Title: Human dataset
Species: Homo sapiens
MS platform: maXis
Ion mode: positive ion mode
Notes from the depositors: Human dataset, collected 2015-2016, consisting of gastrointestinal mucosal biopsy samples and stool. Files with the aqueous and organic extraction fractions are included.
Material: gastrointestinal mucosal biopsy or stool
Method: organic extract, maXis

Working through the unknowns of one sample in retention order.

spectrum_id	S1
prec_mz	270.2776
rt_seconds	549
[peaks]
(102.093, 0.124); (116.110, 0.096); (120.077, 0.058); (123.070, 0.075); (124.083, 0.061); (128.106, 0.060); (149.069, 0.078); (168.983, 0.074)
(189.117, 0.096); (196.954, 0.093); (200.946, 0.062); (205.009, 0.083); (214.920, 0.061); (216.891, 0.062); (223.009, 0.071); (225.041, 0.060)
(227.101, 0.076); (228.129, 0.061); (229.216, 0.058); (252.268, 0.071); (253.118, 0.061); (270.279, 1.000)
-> Best ion formula, uncertain: C17H36NO+.

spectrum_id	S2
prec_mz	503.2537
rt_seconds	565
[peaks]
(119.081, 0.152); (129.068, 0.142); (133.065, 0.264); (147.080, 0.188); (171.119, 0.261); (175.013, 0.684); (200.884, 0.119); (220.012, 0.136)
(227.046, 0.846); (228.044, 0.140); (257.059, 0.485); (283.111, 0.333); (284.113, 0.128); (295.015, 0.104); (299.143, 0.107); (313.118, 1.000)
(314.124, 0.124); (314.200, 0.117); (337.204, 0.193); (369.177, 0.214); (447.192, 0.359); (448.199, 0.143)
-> Best ion formula, uncertain: C28H40O6P+.
Assigned peaks: 133.065 = C9H9O+; 147.080 = C10H11O+; 227.046 = C10H12O4P+; 283.111 = C14H20O4P+; 299.143 = C15H24O4P+; 313.118 = C15H22O5P+; 447.192 = C24H32O6P+

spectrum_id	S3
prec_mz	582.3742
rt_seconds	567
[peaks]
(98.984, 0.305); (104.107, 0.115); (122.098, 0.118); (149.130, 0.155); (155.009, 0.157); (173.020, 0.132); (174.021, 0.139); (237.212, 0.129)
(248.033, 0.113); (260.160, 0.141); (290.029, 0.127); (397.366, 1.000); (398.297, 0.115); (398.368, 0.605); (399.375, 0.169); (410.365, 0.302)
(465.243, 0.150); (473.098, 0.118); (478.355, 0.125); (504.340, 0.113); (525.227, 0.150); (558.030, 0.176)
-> Probably LPS 22:0, C28H56NO9P, as [M+H]+.
Assigned peaks: 98.984 = H4O4P+; 104.107 = C5H14NO+; 155.009 = C3H8O5P+; 173.020 = C3H10O6P+; 397.366 = C25H49O3+; 410.365 = C25H48NO3+; 478.355 = C28H48NO5+

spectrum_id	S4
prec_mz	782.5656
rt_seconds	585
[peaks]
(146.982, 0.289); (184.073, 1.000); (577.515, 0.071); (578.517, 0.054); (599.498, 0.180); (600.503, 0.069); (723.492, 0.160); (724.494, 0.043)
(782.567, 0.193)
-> Best ion formula, uncertain: C42H82NNaO8P+.
Assigned peaks: 146.982 = C2H5NaO4P+; 723.492 = C39H73NaO8P+; 782.567 = C42H82NNaO8P+ precursor

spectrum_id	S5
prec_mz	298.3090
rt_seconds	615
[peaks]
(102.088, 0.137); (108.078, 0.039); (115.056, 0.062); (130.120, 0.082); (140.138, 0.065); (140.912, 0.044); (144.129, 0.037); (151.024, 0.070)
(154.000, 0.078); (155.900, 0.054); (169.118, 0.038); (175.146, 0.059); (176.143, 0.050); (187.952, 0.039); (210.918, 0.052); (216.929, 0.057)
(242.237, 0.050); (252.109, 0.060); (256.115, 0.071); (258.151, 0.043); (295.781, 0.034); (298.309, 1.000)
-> Best ion formula, uncertain: C19H40NO+.

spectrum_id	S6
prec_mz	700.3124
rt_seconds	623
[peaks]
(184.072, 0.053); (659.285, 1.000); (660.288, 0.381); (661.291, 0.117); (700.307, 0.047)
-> No formula scored well. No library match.

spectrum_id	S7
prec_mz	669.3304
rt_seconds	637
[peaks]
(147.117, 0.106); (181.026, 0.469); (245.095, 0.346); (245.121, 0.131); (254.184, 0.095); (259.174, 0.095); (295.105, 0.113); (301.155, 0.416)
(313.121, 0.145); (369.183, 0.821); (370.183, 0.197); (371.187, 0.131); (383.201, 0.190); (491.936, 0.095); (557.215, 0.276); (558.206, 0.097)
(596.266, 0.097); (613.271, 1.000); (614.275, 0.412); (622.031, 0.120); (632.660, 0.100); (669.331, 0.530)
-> Losses from the precursor: C4H8 to 613.271. Small ions: 147.117 C11H15+. No formula scored well. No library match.

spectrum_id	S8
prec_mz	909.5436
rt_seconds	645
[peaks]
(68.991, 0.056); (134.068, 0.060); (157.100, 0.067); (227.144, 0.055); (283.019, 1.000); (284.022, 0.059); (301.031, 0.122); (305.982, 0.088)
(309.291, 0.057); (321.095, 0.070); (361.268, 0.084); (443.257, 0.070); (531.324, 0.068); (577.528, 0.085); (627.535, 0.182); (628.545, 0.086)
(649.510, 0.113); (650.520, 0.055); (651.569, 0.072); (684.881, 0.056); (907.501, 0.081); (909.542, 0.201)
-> Probably PI 38:4, C47H83O13P, as [M+Na]+.
Assigned peaks: 227.144 = C16H19O+; 909.542 = C47H83NaO13P+ precursor

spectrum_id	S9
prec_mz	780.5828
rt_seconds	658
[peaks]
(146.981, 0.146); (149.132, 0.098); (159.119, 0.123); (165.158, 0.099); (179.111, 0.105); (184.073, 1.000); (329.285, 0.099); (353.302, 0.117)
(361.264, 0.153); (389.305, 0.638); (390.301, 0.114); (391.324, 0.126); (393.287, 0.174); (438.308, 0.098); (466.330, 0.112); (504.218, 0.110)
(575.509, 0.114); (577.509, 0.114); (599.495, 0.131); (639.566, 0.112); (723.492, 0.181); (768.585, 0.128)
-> Ion formula C45H83NO7P+; adduct and structure open. This scan alone may not settle the call.
Assigned peaks: 149.132 = C11H17+; 329.285 = C23H37O+; 353.302 = C22H41O3+; 389.305 = C25H41O3+; 390.301 = C24H40NO3+; 466.330 = C23H49NO6P+

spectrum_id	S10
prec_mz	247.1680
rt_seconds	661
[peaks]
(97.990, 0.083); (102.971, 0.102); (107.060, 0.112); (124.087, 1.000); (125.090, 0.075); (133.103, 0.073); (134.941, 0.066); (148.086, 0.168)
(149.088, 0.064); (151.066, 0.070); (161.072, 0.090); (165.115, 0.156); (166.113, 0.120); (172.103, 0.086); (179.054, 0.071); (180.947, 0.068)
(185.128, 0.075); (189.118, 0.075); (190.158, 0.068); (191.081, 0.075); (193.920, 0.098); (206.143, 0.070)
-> Best ion formula, uncertain: C16H23O2+.

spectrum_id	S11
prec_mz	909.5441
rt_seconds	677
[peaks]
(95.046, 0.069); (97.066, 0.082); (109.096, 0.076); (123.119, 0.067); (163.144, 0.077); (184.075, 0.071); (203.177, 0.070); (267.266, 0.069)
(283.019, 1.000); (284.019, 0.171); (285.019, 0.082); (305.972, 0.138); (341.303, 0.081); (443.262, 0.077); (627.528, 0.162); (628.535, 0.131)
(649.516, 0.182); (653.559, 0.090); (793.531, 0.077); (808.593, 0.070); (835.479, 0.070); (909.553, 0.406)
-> C47H83NaO13P+; most likely C47H83O13P as [M+Na]+. No structure assigned. Class: Glycerophospholipids.
Assigned peaks: 95.046 = C4H8NaO+; 283.019 = C6H13NaO9P+; 341.303 = C21H41O3+; 835.479 = C43H73NaO12P+; 909.553 = C47H83NaO13P+ precursor

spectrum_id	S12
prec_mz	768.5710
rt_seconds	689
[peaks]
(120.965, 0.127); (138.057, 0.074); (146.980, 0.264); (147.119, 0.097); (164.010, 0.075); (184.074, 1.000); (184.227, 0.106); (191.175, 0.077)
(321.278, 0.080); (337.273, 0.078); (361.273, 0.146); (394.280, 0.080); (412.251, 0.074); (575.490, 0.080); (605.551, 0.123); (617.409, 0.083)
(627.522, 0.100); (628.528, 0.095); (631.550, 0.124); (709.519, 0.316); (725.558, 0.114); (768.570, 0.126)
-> No formula scored well. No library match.

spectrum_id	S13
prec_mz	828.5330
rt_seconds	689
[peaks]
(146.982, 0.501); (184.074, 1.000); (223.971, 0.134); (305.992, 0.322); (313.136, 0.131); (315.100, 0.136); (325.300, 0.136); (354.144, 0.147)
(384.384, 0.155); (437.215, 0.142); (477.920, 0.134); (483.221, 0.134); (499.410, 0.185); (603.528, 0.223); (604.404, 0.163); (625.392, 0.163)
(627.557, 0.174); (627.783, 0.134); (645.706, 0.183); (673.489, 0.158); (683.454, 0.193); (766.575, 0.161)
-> Best ion formula, uncertain: C42H80NNaO11P+. This ion alone may not settle the call.
Assigned peaks: 146.982 = C2H5NaO4P+; 384.384 = C24H50NO2+; 499.410 = C31H56NaO3+

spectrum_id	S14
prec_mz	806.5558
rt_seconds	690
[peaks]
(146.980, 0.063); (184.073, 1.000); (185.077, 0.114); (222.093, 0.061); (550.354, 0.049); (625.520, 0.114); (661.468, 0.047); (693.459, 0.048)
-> Best ion formula, uncertain: C42H81NO11P+. This scan alone may not settle the call.
Assigned peaks: 222.093 = C15H12NO+

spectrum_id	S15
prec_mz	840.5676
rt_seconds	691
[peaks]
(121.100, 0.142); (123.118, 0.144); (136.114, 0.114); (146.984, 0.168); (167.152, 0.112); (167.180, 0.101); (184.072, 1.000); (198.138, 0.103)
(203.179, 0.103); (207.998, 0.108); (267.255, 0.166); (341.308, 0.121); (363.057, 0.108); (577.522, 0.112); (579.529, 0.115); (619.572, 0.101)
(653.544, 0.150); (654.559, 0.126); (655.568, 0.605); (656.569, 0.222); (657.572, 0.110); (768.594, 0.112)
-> Probably PS 40:4, C46H82NO10P, as [M+H]+.
Assigned peaks: 121.100 = C9H13+; 123.118 = C9H15+; 146.984 = C4H4O4P+; 167.180 = C12H23+; 203.179 = C15H23+; 654.559 = C39H77NO4P+; 655.568 = C43H75O4+

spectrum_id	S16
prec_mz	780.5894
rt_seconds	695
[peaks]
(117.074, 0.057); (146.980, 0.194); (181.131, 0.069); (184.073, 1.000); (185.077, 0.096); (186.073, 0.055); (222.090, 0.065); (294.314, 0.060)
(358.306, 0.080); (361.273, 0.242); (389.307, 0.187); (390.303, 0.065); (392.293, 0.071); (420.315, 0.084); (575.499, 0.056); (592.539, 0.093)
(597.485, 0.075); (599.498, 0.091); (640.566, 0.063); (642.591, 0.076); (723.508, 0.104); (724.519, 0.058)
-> Best ion formula, uncertain: C45H83NO7P+.
Assigned peaks: 294.314 = C20H40N+; 361.273 = C23H37O3+; 389.307 = C25H41O3+; 390.303 = C24H40NO3+; 592.539 = C34H75NO4P+; 640.566 = C42H74NO3+

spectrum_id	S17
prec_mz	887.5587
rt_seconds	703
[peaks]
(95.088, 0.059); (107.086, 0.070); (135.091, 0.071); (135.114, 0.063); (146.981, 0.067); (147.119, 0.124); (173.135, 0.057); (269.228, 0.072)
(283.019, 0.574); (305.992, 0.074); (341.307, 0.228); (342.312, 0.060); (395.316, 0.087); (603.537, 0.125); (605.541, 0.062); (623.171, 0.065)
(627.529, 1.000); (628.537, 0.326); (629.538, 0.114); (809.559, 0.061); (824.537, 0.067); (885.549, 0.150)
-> Probably PI 38:4, C47H83O13P, as [M+H]+. This scan alone may not settle the call.
Assigned peaks: 107.086 = C8H11+; 269.228 = C20H29+; 283.019 = C8H12O9P+; 341.307 = C21H41O3+; 395.316 = C24H43O4+; 603.537 = C39H71O4+

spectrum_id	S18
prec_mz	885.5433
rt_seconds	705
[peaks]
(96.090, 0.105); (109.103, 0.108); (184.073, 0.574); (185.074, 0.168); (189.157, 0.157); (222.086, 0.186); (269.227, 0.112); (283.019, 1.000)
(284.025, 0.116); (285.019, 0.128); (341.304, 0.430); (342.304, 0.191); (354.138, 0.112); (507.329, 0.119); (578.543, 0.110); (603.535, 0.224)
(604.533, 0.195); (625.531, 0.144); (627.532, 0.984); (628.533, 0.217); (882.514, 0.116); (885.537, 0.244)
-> No formula scored well. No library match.

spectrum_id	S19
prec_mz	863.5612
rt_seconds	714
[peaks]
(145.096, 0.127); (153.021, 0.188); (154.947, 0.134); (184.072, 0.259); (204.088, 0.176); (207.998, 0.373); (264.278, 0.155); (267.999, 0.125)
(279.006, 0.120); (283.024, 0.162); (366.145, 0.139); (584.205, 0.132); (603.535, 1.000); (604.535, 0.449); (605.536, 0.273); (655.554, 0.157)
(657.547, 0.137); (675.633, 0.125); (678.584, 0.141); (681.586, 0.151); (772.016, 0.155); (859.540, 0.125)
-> C45H84O13P+; most likely C45H83O13P as [M+H]+. No structure assigned. Class: Glycerophospholipids.
Assigned peaks: 603.535 = C39H71O4+; 605.536 = C35H73O7+; 657.547 = C42H73O5+

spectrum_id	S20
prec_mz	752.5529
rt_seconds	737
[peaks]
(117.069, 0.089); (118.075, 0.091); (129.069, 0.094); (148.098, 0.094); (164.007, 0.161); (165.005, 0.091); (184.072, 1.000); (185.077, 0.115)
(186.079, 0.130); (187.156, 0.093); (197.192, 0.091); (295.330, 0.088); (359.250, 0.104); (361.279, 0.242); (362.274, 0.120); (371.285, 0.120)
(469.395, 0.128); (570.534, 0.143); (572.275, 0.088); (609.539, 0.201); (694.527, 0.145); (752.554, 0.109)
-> Best ion formula, uncertain: C43H79NO7P+. This scan alone may not settle the call.
Assigned peaks: 117.069 = C9H9+; 129.069 = C10H9+; 609.539 = C38H74O3P+; 752.554 = C43H79NO7P+ precursor

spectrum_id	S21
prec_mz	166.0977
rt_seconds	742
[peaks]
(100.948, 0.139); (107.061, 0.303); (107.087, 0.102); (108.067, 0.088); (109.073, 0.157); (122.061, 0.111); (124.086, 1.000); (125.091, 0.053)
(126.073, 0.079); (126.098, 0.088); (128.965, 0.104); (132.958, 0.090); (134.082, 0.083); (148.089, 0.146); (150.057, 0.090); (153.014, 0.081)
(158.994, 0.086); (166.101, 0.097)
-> Ranked ion formulas (unconfirmed): C8H12N3O+ 0.60. The first would be C8H11N3O as [M+H]+. If C8H12N3O+: assigned ions: 124.086 C6H10N3+, 122.061 C7H8NO+, 107.061 C6H7N2+. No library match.

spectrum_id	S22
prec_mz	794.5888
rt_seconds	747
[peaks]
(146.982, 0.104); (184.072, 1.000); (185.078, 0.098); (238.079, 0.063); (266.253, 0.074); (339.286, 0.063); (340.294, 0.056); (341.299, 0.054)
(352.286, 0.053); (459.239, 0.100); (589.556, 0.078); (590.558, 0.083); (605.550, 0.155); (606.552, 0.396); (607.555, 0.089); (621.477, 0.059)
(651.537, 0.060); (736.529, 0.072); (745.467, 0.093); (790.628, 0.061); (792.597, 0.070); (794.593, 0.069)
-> Best ion formula, uncertain: C42H85NO10P+.
Assigned peaks: 352.286 = C21H38NO3+; 459.239 = C19H40O10P+; 589.556 = C39H73O3+; 605.550 = C39H73O4+; 794.593 = C42H85NO10P+ precursor
